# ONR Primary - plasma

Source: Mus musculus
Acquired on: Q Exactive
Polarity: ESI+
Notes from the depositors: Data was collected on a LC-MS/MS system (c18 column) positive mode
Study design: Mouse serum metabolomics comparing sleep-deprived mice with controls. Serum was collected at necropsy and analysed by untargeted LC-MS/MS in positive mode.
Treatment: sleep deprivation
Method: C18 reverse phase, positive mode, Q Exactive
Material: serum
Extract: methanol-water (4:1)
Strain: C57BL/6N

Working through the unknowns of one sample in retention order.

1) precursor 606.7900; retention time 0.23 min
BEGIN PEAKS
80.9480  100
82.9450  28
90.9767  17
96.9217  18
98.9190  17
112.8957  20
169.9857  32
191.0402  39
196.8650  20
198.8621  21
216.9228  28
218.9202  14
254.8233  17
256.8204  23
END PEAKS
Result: Reads as inorganic or metal-containing ion. Confidence 0.65.

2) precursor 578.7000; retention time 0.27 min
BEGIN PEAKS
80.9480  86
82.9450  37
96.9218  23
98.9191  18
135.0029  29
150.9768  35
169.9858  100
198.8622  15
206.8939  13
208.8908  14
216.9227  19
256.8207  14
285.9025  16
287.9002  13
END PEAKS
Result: Reads as inorganic or metal-containing ion. Confidence 0.80.

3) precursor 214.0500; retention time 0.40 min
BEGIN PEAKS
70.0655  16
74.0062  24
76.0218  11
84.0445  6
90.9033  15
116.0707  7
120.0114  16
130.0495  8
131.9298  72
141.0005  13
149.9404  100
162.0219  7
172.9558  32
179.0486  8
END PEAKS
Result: Reads as metal adduct ion. Confidence 0.78.

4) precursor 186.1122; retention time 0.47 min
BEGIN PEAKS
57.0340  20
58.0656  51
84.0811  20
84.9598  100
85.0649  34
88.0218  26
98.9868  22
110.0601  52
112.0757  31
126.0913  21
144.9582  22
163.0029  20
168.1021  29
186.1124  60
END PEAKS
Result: Best ion formula, uncertain: C9H16NO3+. Another ion of the same compound would help confirm this.

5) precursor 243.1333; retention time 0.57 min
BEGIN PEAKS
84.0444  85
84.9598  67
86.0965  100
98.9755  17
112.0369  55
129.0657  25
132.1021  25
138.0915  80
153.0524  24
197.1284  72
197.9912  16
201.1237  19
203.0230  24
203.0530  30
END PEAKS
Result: C11H19N2O4+; most likely C11H18N2O4 as [M+H]+. No structure assigned. Confidence 0.71.
Annotated peaks: 201.1237 C9H17N2O3+ loss of C2H2O; 197.1284 C10H17N2O2+ loss of CH2O2; 138.0915 C8H12NO+; 132.1021 C6H14NO2+; 129.0657 C5H9N2O2+; 86.0965 C5H12N+; 84.0444 C4H6NO+
Possible structures for C11H18N2O4 [M+H]+ (probability): Pyroglutamylleucine, CC(C)CC(NC(=O)C1CCC(=O)N1)C(=O)O, p=0.12; CC(C)CC1NC(=O)C2(O)CC(O)CN2C1=O, p=0.04; PyroglutamylIsoleucine, CCC(C)C(NC(=O)C1CCC(=O)N1)C(=O)O, p=0.03; not listed, p=0.81

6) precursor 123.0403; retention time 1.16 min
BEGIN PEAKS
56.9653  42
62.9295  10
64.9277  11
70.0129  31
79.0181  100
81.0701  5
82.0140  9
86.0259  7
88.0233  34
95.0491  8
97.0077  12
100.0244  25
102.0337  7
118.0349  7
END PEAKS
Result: Formula: undetermined. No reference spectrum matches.

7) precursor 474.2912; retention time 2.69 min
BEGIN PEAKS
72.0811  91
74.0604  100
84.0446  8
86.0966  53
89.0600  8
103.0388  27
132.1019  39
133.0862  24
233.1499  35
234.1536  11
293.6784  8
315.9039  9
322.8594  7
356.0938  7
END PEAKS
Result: Composition C20H44NO11+; not identified further. A better scan would help confirm this. Confidence 0.96.
Annotated peaks: 133.0862 C6H13O3+; 103.0388 C4H7O3+; 89.0600 C4H9O2+

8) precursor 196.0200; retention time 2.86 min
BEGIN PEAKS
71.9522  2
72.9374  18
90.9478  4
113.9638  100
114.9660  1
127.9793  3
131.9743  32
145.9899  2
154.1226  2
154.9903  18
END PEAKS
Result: Reads as inorganic or metal-containing ion. Confidence 0.80.

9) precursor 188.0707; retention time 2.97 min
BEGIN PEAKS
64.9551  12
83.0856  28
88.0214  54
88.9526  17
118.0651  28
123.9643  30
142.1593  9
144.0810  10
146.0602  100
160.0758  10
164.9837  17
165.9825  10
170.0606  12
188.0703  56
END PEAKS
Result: Composition C11H10NO2+; not identified further.

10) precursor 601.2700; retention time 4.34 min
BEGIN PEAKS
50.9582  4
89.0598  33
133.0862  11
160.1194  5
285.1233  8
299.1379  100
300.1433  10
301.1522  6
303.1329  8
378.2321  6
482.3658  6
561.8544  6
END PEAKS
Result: Low-mass fragments fit 133.0862 C6H13O3+, 89.0598 C4H9O2+. Often a marker: 89.0598 (polyethylene glycol unit); isomers are possible. Formula: undetermined. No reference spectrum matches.

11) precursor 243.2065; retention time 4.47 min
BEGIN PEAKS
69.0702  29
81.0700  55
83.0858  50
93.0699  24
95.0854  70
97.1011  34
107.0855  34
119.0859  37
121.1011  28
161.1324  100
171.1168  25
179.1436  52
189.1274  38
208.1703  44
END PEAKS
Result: Best ion formula, uncertain: C13H27N2O2+. Another ion of the same compound would help confirm this. Confidence 0.78.
Annotated peaks: 208.1703 C13H22NO+ loss of H2O + NH3; 179.1436 C12H19O+ loss of CH8N2O; 161.1324 C12H17+ loss of CH10N2O2; 121.1011 C9H13+; 119.0859 C9H11+; 107.0855 C8H11+; 97.1011 C7H13+; 95.0854 C7H11+; 93.0699 C7H9+; 83.0858 C6H11+; 81.0700 C6H9+; 69.0702 C5H9+

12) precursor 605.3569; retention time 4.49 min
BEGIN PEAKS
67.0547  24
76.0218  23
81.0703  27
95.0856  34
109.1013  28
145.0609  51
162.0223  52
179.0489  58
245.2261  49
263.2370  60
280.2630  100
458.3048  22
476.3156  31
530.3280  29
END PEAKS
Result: Precursor loses C5H7NO3 to 476.3156. Low-mass fragments fit 145.0609 C5H9N2O3+, 109.1013 C8H13+, 95.0856 C7H11+, 81.0703 C6H9+, 67.0547 C5H7+. Formula: undetermined. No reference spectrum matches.

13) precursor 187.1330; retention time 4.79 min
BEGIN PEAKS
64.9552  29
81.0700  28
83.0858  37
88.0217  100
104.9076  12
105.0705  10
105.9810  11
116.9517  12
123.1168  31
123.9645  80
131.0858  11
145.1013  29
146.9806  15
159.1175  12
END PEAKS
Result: Best ion formula, uncertain: C10H19O3+. This spectrum alone may not be enough to confirm it. Much of the strong signal is not assigned to this ion.

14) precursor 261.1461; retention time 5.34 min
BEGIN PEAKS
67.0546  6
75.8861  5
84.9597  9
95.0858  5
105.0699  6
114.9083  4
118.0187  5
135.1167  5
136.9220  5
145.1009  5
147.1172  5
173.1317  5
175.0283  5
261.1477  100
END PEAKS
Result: Composition C14H22NaO3+; not identified further. Another ion of the same compound would help confirm this. Confidence 0.95.
Annotated peaks: 261.1477 precursor; 173.1317 C13H17+ loss of CH5NaO3; 147.1172 C11H15+; 145.1009 C11H13+; 135.1167 C10H15+; 105.0699 C8H9+; 95.0858 C7H11+; 67.0546 C5H7+

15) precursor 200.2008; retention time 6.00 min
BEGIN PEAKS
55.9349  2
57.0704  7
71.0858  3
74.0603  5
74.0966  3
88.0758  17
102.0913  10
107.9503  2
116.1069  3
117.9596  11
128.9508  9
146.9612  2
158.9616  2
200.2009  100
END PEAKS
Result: [M+H]+ of C12H25NO; a weak lead is Dodecanamide, CCCCCCCCCCCC(N)=O or something close to it. Confidence 0.70.
Annotated peaks: 200.2009 precursor; 116.1069 C6H14NO+ loss of C6H12; 102.0913 C5H12NO+ loss of C7H14; 88.0758 C4H10NO+; 74.0966 C4H12N+; 74.0603 C3H8NO+; 71.0858 C5H11+; 57.0704 C4H9+
Possible structures for C12H25NO [M+H]+ (probability): Dodecanamide, CCCCCCCCCCCC(N)=O, p=0.70; not listed, p=0.30

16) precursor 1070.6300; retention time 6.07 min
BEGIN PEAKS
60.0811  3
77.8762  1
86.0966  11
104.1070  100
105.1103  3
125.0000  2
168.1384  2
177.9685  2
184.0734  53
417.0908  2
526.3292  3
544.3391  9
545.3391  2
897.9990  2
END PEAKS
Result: Low-mass fragments fit 104.1070 C5H14NO+, 86.0966 C5H12N+. Often a marker: 104.1070 (choline); isomers are possible. Formula: undetermined. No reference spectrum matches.

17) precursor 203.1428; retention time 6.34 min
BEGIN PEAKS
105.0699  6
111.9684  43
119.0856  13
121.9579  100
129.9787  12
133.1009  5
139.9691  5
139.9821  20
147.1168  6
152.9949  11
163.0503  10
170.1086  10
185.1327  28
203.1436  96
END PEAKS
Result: Best ion formula, uncertain: C14H19O+. This spectrum alone may not be enough to confirm it. Much of the strong signal is not assigned to this ion.

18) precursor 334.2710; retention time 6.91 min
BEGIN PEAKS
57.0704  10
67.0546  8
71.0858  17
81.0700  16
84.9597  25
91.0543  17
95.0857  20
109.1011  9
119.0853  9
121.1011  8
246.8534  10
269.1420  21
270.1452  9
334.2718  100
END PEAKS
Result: Low-mass fragments fit 121.1011 C9H13+, 119.0853 C9H11+, 109.1011 C8H13+, 95.0857 C7H11+, 91.0543 C7H7+, 81.0700 C6H9+, 71.0858 C5H11+, 67.0546 C5H7+, 57.0704 C4H9+. Often a marker: 91.0543 (benzyl or tropylium); isomers are possible. Formula: undetermined. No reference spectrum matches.

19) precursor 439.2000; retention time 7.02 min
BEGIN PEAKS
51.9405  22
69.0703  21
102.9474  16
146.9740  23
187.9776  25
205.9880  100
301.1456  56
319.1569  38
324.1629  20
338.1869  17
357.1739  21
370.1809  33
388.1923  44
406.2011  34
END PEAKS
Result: Reads as calcium adduct ion (CaC18H38NO6Cl+). Confidence 0.52.

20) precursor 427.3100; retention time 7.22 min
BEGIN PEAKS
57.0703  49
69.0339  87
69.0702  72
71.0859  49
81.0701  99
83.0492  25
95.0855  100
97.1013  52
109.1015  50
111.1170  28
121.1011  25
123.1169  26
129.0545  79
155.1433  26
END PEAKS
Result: Low-mass fragments fit 155.1433 C10H19O+, 129.0545 C6H9O3+, 123.1169 C9H15+, 121.1011 C9H13+, 111.1170 C8H15+, 109.1015 C8H13+, 97.1013 C7H13+, 95.0855 C7H11+, 83.0492 C5H7O+, 81.0701 C6H9+, 71.0859 C5H11+, 69.0702 C5H9+, 69.0339 C4H5O+, 57.0703 C4H9+. Formula: undetermined. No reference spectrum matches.

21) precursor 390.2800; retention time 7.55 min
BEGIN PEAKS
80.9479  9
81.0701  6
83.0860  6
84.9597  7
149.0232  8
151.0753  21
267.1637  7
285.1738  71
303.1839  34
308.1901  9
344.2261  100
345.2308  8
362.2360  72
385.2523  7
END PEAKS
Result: Low-mass fragments fit 83.0860 C6H11+, 81.0701 C6H9+. Formula: undetermined. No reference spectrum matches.

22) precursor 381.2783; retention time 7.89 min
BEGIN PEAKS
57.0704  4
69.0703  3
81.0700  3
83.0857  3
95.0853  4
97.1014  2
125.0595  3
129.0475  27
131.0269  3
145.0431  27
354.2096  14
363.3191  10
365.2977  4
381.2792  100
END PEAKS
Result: Low-mass fragments fit 125.0595 C7H9O2+, 97.1014 C7H13+, 95.0853 C7H11+, 83.0857 C6H11+, 81.0700 C6H9+, 69.0703 C5H9+, 57.0704 C4H9+. Formula: undetermined. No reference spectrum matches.

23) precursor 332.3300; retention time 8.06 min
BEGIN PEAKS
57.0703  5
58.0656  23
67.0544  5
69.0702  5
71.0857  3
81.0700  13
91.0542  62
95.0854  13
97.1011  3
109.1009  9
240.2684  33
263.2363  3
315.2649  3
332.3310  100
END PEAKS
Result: [M]+ of C23H42N; a weak lead is Benzyl-dimethyl-tetradecylammonium, CCCCCCCCCCCCCC[N+](C)(C)Cc1ccccc1 or something close to it. Confidence 0.69.
Annotated peaks: 332.3310 precursor; 240.2684 C16H34N+ loss of C7H8; 109.1009 C8H13+; 97.1011 C7H13+; 95.0854 C7H11+; 91.0542 C7H7+; 81.0700 C6H9+; 71.0857 C5H11+; 69.0702 C5H9+; 67.0544 C5H7+; 58.0656 C3H8N+; 57.0703 C4H9+
Possible structures for C23H42N [M]+ (probability): Benzyl-dimethyl-tetradecylammonium, CCCCCCCCCCCCCC[N+](C)(C)Cc1ccccc1, p=0.69; not listed, p=0.31

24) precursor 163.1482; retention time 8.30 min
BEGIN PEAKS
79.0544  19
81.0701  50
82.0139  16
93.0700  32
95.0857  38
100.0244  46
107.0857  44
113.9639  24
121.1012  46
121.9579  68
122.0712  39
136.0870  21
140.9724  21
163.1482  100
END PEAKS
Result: Composition C12H19+; not identified further. A better scan would help confirm this.

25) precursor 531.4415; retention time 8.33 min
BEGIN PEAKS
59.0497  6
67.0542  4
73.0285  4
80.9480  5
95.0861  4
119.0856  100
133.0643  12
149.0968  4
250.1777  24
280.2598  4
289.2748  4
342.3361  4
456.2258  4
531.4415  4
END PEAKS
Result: Ranked ion formulas (unconfirmed): C34H59O4+ 0.77. The first would be C34H58O4 as [M+H]+. Assuming C34H59O4+: main product ions: 133.0643 C9H9O+, 119.0856 C9H11+, 59.0497 C3H7O+. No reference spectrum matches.

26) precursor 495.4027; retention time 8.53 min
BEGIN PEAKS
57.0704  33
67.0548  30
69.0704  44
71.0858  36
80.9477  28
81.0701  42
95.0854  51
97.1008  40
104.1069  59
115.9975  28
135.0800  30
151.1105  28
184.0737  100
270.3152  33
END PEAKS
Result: Low-mass fragments fit 104.1069 C5H14NO+, 97.1008 C7H13+, 95.0854 C7H11+, 81.0701 C6H9+, 71.0858 C5H11+, 69.0704 C5H9+, 67.0548 C5H7+, 57.0704 C4H9+. Often a marker: 104.1069 (choline); isomers are possible. Formula: undetermined. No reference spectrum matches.

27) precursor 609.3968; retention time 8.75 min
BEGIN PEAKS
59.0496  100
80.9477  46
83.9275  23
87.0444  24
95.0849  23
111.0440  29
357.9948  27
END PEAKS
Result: Best ion formula, uncertain: C32H58NaO9+. Another ion of the same compound would help confirm this. Confidence 0.68.
Annotated peaks: 111.0440 C6H7O2+; 95.0849 C7H11+; 87.0444 C4H7O2+; 59.0496 C3H7O+

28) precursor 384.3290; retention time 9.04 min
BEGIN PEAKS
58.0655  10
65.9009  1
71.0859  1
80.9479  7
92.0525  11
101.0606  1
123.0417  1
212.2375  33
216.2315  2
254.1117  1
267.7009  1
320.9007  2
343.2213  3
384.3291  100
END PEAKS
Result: Low-mass fragments fit 58.0655 C3H8N+. Ranked ion formulas (unconfirmed): C23H46NOS+ 0.33. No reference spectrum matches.

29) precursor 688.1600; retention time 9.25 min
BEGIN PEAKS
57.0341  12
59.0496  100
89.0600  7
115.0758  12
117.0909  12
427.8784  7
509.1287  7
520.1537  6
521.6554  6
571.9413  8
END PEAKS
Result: Low-mass fragments fit 117.0909 C6H13O2+, 115.0758 C6H11O2+, 89.0600 C4H9O2+, 59.0496 C3H7O+, 57.0341 C3H5O+. Formula: undetermined. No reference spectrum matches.

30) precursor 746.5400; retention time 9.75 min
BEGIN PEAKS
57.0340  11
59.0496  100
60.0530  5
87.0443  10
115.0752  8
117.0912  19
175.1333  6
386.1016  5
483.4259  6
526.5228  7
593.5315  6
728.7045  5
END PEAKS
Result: Low-mass fragments fit 117.0912 C6H13O2+, 115.0752 C6H11O2+, 87.0443 C4H7O2+, 59.0496 C3H7O+, 57.0340 C3H5O+. Formula: undetermined. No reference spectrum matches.

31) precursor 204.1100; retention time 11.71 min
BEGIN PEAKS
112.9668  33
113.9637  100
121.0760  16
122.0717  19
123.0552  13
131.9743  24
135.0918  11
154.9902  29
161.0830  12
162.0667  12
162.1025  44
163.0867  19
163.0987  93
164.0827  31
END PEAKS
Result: Low-mass fragments fit 162.1025 C9H12N3+, 135.0918 C8H11N2+, 123.0552 C6H7N2O+, 121.0760 C7H9N2+. Formula: undetermined. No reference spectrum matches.
